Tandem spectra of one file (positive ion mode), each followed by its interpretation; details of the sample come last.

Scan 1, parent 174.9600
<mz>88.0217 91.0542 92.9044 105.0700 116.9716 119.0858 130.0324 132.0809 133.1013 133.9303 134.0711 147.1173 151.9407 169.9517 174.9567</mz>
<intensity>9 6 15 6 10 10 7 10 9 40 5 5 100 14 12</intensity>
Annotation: Unassigned. RT = 8.0 min

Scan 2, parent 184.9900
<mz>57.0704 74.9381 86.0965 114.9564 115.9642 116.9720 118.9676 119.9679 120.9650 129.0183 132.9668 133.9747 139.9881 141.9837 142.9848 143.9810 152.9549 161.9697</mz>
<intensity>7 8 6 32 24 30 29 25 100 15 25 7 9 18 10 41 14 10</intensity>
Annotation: Likely inorganic or metal-containing ion. (p = 0.80). RT = 8.0 min

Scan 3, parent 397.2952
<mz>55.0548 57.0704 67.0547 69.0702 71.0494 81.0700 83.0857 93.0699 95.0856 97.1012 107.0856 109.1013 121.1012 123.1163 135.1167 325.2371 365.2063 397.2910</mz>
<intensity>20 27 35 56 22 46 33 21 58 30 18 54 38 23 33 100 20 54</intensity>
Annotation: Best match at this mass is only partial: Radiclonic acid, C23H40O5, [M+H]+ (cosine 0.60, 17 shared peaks). Ranked ion formulas (unconfirmed): C23H41O5+, score 0.88. Top candidate: [M+H]+ of C23H40O5. Under C23H41O5+: fragments: 325.2371 C19H33O4+, 135.1167 C10H15+, 123.1163 C9H15+, 121.1012 C9H13+, 109.1013 C8H13+, 107.0856 C8H11+, 97.1012 C7H13+, 95.0856 C7H11+, 93.0699 C7H9+, 83.0857 C6H11+, 81.0700 C6H9+, 71.0494 C4H7O+, 69.0702 C5H9+, 67.0547 C5H7+, 57.0704 C4H9+, 55.0548 C4H7+. RT = 8.0 min

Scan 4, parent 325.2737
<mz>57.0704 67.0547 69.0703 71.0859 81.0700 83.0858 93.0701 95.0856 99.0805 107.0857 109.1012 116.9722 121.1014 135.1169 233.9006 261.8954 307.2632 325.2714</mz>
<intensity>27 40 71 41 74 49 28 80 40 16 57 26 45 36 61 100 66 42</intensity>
<assignment>"C4H9+" "C5H7+" "C5H9+" "C5H11+" "C6H9+" "C6H11+" "C7H9+" "C7H11+" "C6H11O+" "C8H11+" "C8H13+" "" "C9H13+" "C10H15+ loss of C10H22O3" "" "" "C20H35O2+ loss of H2O" "C20H37O3+ precursor"</assignment>
Annotation: Composition C20H37O3+; not identified further. (p = 1.00). RT = 8.0 min

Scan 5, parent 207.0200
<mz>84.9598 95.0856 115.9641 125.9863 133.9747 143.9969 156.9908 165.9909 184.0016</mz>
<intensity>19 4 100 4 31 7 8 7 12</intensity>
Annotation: Likely inorganic or metal-containing ion. (p = 0.80). RT = 8.1 min

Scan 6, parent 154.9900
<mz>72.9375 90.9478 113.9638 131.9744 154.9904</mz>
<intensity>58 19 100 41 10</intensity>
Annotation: Likely inorganic or metal-containing ion. (p = 0.80). RT = 8.1 min

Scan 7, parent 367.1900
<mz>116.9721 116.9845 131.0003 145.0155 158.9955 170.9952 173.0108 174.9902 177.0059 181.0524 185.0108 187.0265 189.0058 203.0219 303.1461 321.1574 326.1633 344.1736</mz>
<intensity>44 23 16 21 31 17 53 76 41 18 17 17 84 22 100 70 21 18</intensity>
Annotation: Unassigned. RT = 8.1 min

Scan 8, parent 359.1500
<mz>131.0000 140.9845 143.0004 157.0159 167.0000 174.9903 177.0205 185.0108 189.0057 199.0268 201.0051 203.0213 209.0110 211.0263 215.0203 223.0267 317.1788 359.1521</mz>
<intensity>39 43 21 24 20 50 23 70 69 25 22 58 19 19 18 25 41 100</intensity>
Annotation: Likely metal adduct ion. (p = 0.81). RT = 8.1 min

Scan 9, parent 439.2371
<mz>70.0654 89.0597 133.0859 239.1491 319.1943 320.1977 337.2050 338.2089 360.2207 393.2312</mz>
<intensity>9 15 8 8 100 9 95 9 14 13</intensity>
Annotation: Ranked ion formulas (unconfirmed): C21H35N4O4S+, score 0.44. Precursor loses CH2O2 to 393.2312. By mass alone: 133.0859 C6H13O3+, 89.0597 C4H9O2+, 70.0654 C4H8N+. RT = 8.1 min

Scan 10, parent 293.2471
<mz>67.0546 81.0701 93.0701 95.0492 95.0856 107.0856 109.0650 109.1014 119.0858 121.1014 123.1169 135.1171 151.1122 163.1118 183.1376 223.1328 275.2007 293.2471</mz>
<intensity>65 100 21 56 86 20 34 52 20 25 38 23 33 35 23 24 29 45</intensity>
<assignment>"C5H7+" "C6H9+" "C7H9+" "C6H7O+ loss of C13H26O" "C7H11+ loss of C12H22O2" "C8H11+ loss of C11H22O2" "C7H9O+ loss of C12H24O" "C8H13+ loss of C11H20O2" "C9H11+ loss of C10H22O2" "C9H13+ loss of C10H20O2" "C9H15+ loss of C10H18O2" "C10H15+ loss of C9H18O2" "C10H15O+ loss of C9H18O" "C11H15O+ loss of C8H18O" "C11H19O2+ loss of C8H14" "" "" "C19H33O2+ precursor"</assignment>
Annotation: A weak lead: FA 18:3 methyl ester, C19H32O2, [M+H]+. (p = 0.81). RT = 8.1 min

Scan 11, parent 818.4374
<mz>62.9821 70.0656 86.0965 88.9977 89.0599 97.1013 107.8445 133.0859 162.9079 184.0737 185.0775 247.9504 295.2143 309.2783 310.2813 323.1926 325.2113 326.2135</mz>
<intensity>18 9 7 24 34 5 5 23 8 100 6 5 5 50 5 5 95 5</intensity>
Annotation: By mass alone: 133.0859 C6H13O3+, 89.0599 C4H9O2+, 86.0965 C5H12N+, 70.0656 C4H8N+. Often a marker: 133.0859 (polyethylene glycol unit), 89.0599 (polyethylene glycol unit); isomers are possible. RT = 8.1 min

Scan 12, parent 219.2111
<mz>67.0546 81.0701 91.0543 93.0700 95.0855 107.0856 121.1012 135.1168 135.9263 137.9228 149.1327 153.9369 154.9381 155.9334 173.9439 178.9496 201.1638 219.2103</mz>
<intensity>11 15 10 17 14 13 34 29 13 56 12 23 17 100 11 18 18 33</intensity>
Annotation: Composition C16H27+; not identified further. Much of the strong signal is not assigned to this ion. RT = 8.1 min

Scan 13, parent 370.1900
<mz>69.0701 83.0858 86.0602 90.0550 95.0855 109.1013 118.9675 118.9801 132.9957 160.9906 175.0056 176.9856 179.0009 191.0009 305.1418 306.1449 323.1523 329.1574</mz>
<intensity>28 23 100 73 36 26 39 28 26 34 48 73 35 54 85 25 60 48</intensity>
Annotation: Ranked ion formulas (unconfirmed): C15H32NO7S+, score 0.47. By mass alone: 109.1013 C8H13+, 95.0855 C7H11+, 90.0550 C3H8NO2+, 86.0602 C4H8NO+, 83.0858 C6H11+, 69.0701 C5H9+. RT = 8.1 min

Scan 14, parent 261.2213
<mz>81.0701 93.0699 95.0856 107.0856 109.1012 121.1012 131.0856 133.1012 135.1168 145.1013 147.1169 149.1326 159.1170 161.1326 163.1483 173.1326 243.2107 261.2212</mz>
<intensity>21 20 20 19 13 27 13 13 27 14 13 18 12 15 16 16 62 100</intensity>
<assignment>"C6H9+ loss of C12H20O" "C7H9+ loss of C11H20O" "C7H11+ loss of C11H18O" "C8H11+ loss of C10H18O" "C8H13+ loss of C10H16O" "C9H13+ loss of C9H16O" "C10H11+ loss of C8H18O" "C10H13+ loss of C8H16O" "C10H15+ loss of C8H14O" "C11H13+ loss of C7H16O" "C11H15+ loss of C7H14O" "C11H17+ loss of C7H12O" "C12H15+ loss of C6H14O" "C12H17+ loss of C6H12O" "C12H19+ loss of C6H10O" "C13H17+ loss of C5H12O" "C18H27+ loss of H2O" "C18H29O+ precursor"</assignment>
Annotation: A weak lead: FA 18:3, C18H30O2, [M+H-H2O]+. (p = 0.54). RT = 8.1 min

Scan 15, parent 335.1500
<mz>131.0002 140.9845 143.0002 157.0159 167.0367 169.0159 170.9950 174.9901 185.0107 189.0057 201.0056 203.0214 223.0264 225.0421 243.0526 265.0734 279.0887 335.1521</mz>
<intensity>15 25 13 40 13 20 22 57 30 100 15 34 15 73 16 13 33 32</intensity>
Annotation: Probably not a sample metabolite as such: nickel adduct ion, NiC16H27N3O+. (p = 0.84). RT = 8.1 min

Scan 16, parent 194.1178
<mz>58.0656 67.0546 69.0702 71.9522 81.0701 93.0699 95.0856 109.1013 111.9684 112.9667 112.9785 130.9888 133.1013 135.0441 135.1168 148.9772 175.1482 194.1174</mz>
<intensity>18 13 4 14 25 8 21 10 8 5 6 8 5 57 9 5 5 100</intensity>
<assignment>"C3H8N+ loss of C8H8O2" "C5H7+ loss of C6H9NO2" "C5H9+ loss of C6H7NO2" "" "C6H9+ loss of C5H7NO2" "C7H9+ loss of C4H7NO2" "C7H11+ loss of C4H5NO2" "C8H13+ loss of C3H3NO2" "" "" "" "" "C10H13+ loss of CH3NO2" "C8H7O2+ loss of C3H9N" "C10H15+ loss of CHNO2" "" "" "C11H16NO2+ precursor"</assignment>
Annotation: Ion C11H16NO2+, likely [M+H]+ of C11H15NO2; structure open. (p = 0.80). RT = 8.2 min.
Candidates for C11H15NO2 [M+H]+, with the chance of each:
1,3-Benzodioxolylbutanamine, CCC(N)Cc1ccc2c(c1)OCO2, p=19%
1-isocyanato-3-methyl-2-oxatricyclo[3.3.1.13,7]decane, CC12CC3CC(C1)CC(N=C=O)(C3)O2, p=3%
something else, p=78%

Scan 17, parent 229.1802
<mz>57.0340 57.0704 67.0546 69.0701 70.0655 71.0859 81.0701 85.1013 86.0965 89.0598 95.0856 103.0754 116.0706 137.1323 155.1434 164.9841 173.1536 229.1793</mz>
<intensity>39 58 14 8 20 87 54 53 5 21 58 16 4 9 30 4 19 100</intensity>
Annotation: By mass alone: 173.1536 C10H21O2+, 155.1434 C10H19O+, 137.1323 C10H17+, 103.0754 C5H11O2+, 95.0856 C7H11+, 89.0598 C4H9O2+, 85.1013 C6H13+, 81.0701 C6H9+, 71.0859 C5H11+, 69.0701 C5H9+, 67.0546 C5H7+, 57.0704 C4H9+, 57.0340 C3H5O+. Often a marker: 89.0598 (polyethylene glycol unit); isomers are possible. RT = 8.2 min

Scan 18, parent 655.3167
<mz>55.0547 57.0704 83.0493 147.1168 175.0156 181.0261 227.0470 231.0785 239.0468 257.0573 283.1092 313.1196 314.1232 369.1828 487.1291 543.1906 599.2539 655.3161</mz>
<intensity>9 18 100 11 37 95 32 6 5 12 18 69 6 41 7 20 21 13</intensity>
<assignment>"C4H7+" "C4H9+" "C5H7O+" "C11H15+" "C6H8O4P+" "C5H10O5P+" "C10H12O4P+" "C10H16O4P+" "C11H12O4P+" "C11H14O5P+" "C14H20O4P+" "C15H22O5P+" "" "C19H30O5P+" "C21H29O9P2+ loss of C12H24" "C25H37O9P2+ loss of C8H16" "C29H45O9P2+ loss of C4H8" "C33H53O9P2+ precursor"</assignment>
Annotation: Best ion formula, uncertain: C33H53O9P2+. (p = 0.66). RT = 8.2 min.
Candidates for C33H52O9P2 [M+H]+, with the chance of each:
CC(C)(C)c1ccc(OP(=O)(O)OCC2(CO)COP(=O)(Oc3ccc(C(C)(C)C)cc3C(C)(C)C)OC2)c(C(C)(C)C)c1 (in silico), p=13%
something else, p=87%

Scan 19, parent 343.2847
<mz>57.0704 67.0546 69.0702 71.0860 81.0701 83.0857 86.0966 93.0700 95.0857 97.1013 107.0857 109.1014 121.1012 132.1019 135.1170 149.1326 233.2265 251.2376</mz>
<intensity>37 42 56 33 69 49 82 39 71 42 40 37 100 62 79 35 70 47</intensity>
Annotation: By mass alone: 135.1170 C10H15+, 132.1019 C6H14NO2+, 121.1012 C9H13+, 109.1014 C8H13+, 107.0857 C8H11+, 97.1013 C7H13+, 95.0857 C7H11+, 93.0700 C7H9+, 86.0966 C5H12N+, 83.0857 C6H11+, 81.0701 C6H9+, 71.0860 C5H11+, 69.0702 C5H9+, 67.0546 C5H7+, 57.0704 C4H9+. Often a marker: 86.0966 (leucine or isoleucine immonium); isomers are possible. RT = 8.2 min

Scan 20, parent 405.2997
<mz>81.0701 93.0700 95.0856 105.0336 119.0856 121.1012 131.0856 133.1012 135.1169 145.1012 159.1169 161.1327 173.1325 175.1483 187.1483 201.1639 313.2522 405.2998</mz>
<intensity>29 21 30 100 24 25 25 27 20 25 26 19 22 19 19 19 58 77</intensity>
<assignment>"C6H9+" "C7H9+" "C7H11+" "C7H5O+" "C9H11+" "C9H13+" "C10H11+" "C10H13+" "C10H15+" "C11H13+" "C12H15+" "C12H17+" "C13H17+" "C13H19+" "C14H19+" "C15H21+" "C22H33O+ loss of C3H8O3" "C25H41O4+ precursor"</assignment>
Annotation: Ion C25H41O4+, likely [M+H]+ of C25H40O4; structure open. Likely class: Glycerolipids. (p = 0.91). RT = 8.2 min

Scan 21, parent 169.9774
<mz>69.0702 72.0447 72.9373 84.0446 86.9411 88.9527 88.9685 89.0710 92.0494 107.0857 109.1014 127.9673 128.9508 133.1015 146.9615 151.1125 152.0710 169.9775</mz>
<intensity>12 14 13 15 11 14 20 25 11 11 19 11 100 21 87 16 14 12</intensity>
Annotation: Probably not a sample metabolite as such: iron adduct ion, FeC4H6N2O2+. (p = 0.83). RT = 8.2 min

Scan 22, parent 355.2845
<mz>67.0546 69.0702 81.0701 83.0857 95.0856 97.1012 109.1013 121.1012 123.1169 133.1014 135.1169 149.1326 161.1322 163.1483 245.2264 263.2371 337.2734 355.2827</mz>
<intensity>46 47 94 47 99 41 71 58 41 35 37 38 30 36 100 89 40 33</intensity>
<assignment>"C5H7+" "C5H9+" "C6H9+" "C6H11+" "C7H11+" "C7H13+" "C8H13+" "C9H13+" "C9H15+" "C10H13+" "C10H15+" "C11H17+" "C12H17+ loss of C9H22O4" "C12H19+ loss of C9H20O4" "C18H29+ loss of C3H10O4" "C18H31O+ loss of C3H8O3" "C21H37O3+ loss of H2O" "C21H39O4+ precursor"</assignment>
Annotation: Ion C21H39O4+, likely [M+H]+ of C21H38O4; structure open. (p = 0.97). RT = 8.2 min

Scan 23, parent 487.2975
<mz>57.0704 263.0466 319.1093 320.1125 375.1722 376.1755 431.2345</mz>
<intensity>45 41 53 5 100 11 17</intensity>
<assignment>"C4H9+" "C13H12O4P+" "C17H20O4P+ loss of C12H24" "" "C21H28O4P+ loss of C8H16" "" "C25H36O4P+ loss of C4H8"</assignment>
Annotation: [M+H]+ of C29H43O4P; best candidate, uncertain: CC(C)(C)c1cc2c(c(C(C)(C)C)c1)OP(=O)(O)Oc1c(cc(C(C)(C)C)cc1C(C)(C)C)C2. Likely class: Organic phosphoric acids and derivatives. (p = 0.53). RT = 8.2 min.
Candidates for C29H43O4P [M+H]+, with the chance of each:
CC(C)(C)c1cc2c(c(C(C)(C)C)c1)OP(=O)(O)Oc1c(cc(C(C)(C)C)cc1C(C)(C)C)C2, p=53%
CC(C)(C)c1ccc2c(C(C)(C)C)c1Cc1c(C(C)(C)C)ccc(c1C(C)(C)C)OP(=O)(O)O2, p=4%
COP1(=O)Oc2c(cc(C(C)(C)C)cc2C(C)(C)C)-c2cc(C(C)(C)C)cc(C(C)(C)C)c2O1, p=4%
CC(C)(C)c1cc2c(c(C(C)(C)C)c1)Cc1c(cc(C(C)(C)C)cc1C(C)(C)C)OP(=O)(O)O2, p=4%
something else, p=35%

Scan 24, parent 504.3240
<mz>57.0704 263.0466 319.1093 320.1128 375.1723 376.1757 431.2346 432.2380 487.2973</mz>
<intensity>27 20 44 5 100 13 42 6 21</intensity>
<assignment>"C4H9+" "C13H12O4P+" "C17H20O4P+ loss of C12H27N" "" "C21H28O4P+ loss of C8H19N" "" "C25H36O4P+ loss of C4H11N" "" "C29H44O4P+ loss of NH3"</assignment>
Annotation: [M+NH4]+ of C29H43O4P; best candidate, uncertain: CC(C)(C)c1cc2c(c(C(C)(C)C)c1)OP(=O)(O)Oc1c(cc(C(C)(C)C)cc1C(C)(C)C)C2. (p = 0.62). RT = 8.2 min.
Candidates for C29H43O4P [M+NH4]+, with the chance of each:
CC(C)(C)c1cc2c(c(C(C)(C)C)c1)OP(=O)(O)Oc1c(cc(C(C)(C)C)cc1C(C)(C)C)C2, p=62%
something else, p=38%

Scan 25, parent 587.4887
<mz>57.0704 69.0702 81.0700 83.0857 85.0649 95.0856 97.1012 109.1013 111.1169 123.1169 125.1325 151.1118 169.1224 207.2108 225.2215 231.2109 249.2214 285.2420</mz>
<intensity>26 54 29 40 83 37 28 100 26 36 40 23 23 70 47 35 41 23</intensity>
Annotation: Ranked ion formulas (unconfirmed): C34H67O7+, score 0.88; C35H63N4O3+, score 0.09. Top candidate: [M+H]+ of C34H66O7. Under C34H67O7+: assigned ions: 285.2420 C17H33O3+, 249.2214 C17H29O+, 231.2109 C17H27+, 225.2215 C15H29O+, 207.2108 C15H27+, 169.1224 C10H17O2+, 151.1118 C10H15O+, 125.1325 C9H17+, 123.1169 C9H15+, 111.1169 C8H15+, 109.1013 C8H13+, 97.1012 C7H13+, 95.0856 C7H11+, 85.0649 C5H9O+, 83.0857 C6H11+, 81.0700 C6H9+, 69.0702 C5H9+, 57.0704 C4H9+. RT = 8.2 min

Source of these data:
Organism: Escherichia coli
Mass spectrometer: Q Exactive
Preparation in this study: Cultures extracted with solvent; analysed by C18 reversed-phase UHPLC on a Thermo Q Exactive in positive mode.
Method: C18 RP-UHPLC positive, Q Exactive
Dataset: cheese cultures - Jan 2018
